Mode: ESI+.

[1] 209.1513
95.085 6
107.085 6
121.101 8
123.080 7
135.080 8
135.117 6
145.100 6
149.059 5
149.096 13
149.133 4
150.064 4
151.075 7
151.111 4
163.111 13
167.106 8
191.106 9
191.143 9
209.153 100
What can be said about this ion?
Best ion formula, uncertain: C13H21O2+. It comes off at 1.1 min.
Peak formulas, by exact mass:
- 209.153 C13H21O2+ precursor
- 191.143 C13H19O+ loss of H2O
- 167.106 C10H15O2+ loss of C3H6
- 163.111 C11H15O+ loss of C2H6O
- 151.111 C10H15O+ loss of C3H6O
- 151.075 C9H11O2+ loss of C4H10
- 149.133 C11H17+ loss of C2H4O2
- 149.096 C10H13O+ loss of C3H8O
- 145.100 C11H13+ loss of C2H8O2
- 135.117 C10H15+ loss of C3H6O2
- 135.080 C9H11O+ loss of C4H10O
- 123.080 C8H11O+ loss of C5H10O
- 121.101 C9H13+ loss of C4H8O2
- 107.085 C8H11+
- 95.085 C7H11+

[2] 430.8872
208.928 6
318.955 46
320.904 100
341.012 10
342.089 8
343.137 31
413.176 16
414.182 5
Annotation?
Reads as inorganic or metal-containing ion. It comes off at 1.5 min.

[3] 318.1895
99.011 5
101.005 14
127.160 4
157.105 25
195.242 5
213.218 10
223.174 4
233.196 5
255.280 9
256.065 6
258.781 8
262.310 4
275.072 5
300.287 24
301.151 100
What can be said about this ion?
Best ion formula, uncertain: C15H28NO6+. A better scan would help confirm this. It comes off at 1.6 min.

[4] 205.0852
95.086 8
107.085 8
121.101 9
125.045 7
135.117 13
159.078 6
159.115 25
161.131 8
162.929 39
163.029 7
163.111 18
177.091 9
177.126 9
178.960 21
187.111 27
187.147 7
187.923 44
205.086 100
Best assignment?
Best ion formula, uncertain: C12H13O3+. This spectrum alone may not be enough to confirm it. It comes off at 1.8 min.

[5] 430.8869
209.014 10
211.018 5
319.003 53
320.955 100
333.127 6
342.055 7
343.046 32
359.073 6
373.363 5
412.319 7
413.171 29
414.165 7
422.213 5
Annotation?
Reads as inorganic or metal-containing ion. A better scan would help confirm this. It comes off at 2.6 min.

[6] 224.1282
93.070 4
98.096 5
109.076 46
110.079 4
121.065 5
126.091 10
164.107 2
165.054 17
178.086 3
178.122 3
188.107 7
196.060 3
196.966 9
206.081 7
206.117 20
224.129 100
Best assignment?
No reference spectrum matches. Formula: undetermined. Neutral losses: H2O to 206.117, 2 H2O to 188.107, C3H9N to 165.054. By mass alone: 98.096 C6H12N+, 93.070 C7H9+. It comes off at 2.7 min.

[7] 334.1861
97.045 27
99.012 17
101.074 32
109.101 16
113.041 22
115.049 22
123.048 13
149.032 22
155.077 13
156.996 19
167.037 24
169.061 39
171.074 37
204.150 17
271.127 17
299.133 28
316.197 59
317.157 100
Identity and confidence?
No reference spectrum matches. Formula: undetermined. By mass alone: 115.049 C4H7N2O2+, 109.101 C8H13+. It comes off at 3.0 min.

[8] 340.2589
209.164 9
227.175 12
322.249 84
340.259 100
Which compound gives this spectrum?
[M+H]+ of C18H33N3O3, probably O=C1CCCCCNC(=O)CCCCCNC(=O)CCCCCN1. Likely class: Lactams. It comes off at 3.8 min.
Ranked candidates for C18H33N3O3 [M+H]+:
- O=C1CCCCCNC(=O)CCCCCNC(=O)CCCCCN1 (0.75)
- not listed (0.25)
Peak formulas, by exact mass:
- 340.259 C18H34N3O3+ precursor
- 322.249 C18H32N3O2+ loss of H2O
- 227.175 C12H23N2O2+
- 209.164 C12H21N2O+

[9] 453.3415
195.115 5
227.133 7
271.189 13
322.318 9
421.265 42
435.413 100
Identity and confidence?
Ion formula C24H45N4O4+; adduct and structure open. A better scan would help confirm this. Much of the strong signal is not assigned to this ion. It comes off at 3.8 min.

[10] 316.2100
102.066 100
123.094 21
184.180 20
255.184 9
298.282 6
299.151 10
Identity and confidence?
Ion formula C16H30NO5+; adduct and structure open. A better scan would help confirm this. It comes off at 4.7 min.

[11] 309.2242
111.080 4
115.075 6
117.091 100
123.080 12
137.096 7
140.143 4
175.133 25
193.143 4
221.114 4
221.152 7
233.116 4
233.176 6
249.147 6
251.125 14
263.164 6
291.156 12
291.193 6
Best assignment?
C15H33O6+; most likely C15H32O6 as [M+H]+. No structure assigned. It comes off at 5.1 min.
Peak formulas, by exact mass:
- 233.176 C12H25O4+ loss of C3H8O2
- 221.152 C14H21O2+ loss of CH12O4
- 193.143 C9H21O4+
- 175.133 C9H19O3+
- 137.096 C9H13O+
- 123.080 C8H11O+
- 117.091 C6H13O2+
- 115.075 C6H11O2+
- 111.080 C7H11O+

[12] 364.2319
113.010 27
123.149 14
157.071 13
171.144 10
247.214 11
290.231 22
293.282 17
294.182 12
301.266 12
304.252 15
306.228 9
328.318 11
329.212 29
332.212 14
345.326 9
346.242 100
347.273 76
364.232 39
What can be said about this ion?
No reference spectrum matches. Formula: undetermined. Neutral losses: C2H2O3 to 290.231. It comes off at 5.3 min.

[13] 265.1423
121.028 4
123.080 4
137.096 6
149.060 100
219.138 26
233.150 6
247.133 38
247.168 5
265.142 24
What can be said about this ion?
Best ion formula, uncertain: C15H21O4+. A better scan would help confirm this. It comes off at 5.3 min.
Peak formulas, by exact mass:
- 265.142 C15H21O4+ precursor
- 247.133 C15H19O3+ loss of H2O
- 219.138 C14H19O2+ loss of CH2O2
- 149.060 C9H9O2+
- 137.096 C9H13O+
- 123.080 C8H11O+
- 121.028 C7H5O2+

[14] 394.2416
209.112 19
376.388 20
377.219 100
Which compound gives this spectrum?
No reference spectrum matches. Formula candidates: C22H33N3NaO2+ (60% of fragment height). It comes off at 5.4 min.

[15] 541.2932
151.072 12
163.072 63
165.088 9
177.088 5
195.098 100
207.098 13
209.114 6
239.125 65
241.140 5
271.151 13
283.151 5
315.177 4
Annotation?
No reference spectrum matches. Formula candidates: C27H45N2O7S+ (100% of fragment height). It comes off at 5.5 min.

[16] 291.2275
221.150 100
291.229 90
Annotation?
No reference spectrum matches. Formula candidates: C14H31N2O4+ (80% of fragment height). It comes off at 5.7 min.

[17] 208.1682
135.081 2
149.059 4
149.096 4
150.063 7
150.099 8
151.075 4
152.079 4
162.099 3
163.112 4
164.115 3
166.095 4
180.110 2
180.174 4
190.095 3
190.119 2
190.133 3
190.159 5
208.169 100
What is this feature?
Best ion formula, uncertain: C13H22NO+. This spectrum alone may not be enough to confirm it. It comes off at 5.9 min.

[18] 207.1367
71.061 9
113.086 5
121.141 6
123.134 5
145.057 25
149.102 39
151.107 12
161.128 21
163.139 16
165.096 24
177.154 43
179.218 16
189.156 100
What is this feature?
Ion formula C13H19O2+; adduct and structure open. A better scan would help confirm this. Much of the strong signal is not assigned to this ion. It comes off at 6.0 min.

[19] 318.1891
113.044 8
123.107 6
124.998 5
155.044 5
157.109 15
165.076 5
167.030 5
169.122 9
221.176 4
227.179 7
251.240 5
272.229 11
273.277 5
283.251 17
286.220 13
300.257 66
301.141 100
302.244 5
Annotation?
Best ion formula, uncertain: C15H28NO6+. A better scan would help confirm this. It comes off at 6.1 min.

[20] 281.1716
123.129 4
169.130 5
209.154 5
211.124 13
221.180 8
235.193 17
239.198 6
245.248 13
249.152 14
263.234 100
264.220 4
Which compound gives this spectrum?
Ion formula C16H25O4+; adduct and structure open. A better scan would help confirm this. Much of the strong signal is not assigned to this ion. It comes off at 6.3 min.

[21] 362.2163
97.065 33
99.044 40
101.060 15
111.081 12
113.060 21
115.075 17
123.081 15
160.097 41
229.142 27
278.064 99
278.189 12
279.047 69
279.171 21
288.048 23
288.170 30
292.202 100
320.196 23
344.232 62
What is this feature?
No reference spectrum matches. Formula: undetermined. It comes off at 7.0 min.

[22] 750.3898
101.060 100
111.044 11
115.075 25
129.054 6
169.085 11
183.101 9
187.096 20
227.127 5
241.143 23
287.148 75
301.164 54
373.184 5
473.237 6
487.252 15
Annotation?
C35H60NO16+; most likely C35H56O16 as [M+NH4]+. No structure assigned. It comes off at 10.5 min.
Peak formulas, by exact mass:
- 487.252 C24H39O10+
- 473.237 C23H37O10+
- 373.184 C18H29O8+
- 301.164 C15H25O6+
- 287.148 C14H23O6+
- 241.143 C13H21O4+
- 227.127 C12H19O4+
- 187.096 C9H15O4+
- 183.101 C10H15O3+
- 169.085 C9H13O3+
- 129.054 C6H9O3+
- 115.075 C6H11O2+
- 111.044 C6H7O2+
- 101.060 C5H9O2+

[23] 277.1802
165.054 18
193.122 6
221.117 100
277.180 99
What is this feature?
C17H25O3+; most likely C17H24O3 as [M+H]+. No structure assigned. It comes off at 11.2 min.
Peak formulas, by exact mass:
- 277.180 C17H25O3+ precursor
- 221.117 C13H17O3+ loss of C4H8
- 193.122 C12H17O2+ loss of C5H8O
- 165.054 C9H9O3+

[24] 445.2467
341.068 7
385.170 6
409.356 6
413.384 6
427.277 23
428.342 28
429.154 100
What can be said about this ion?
Reads as siloxane background ion. A better scan would help confirm this. It comes off at 11.3 min.

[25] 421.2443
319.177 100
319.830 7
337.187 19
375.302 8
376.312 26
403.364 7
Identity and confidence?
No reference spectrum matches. Formula candidates: C20H37O9+ (42% of fragment height). It comes off at 11.6 min.

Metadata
Sample origin: Homo sapiens
Mass spectrometer: LTQ Orbitrap Velos
Study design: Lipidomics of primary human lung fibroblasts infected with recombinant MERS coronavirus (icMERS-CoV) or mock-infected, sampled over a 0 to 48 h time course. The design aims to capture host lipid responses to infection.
This injection: treatment: mock infection (control); time: 24 h; material: primary lung fibroblasts; method: lipidomics LC-MS/MS, HSST3 column, positive mode
Project: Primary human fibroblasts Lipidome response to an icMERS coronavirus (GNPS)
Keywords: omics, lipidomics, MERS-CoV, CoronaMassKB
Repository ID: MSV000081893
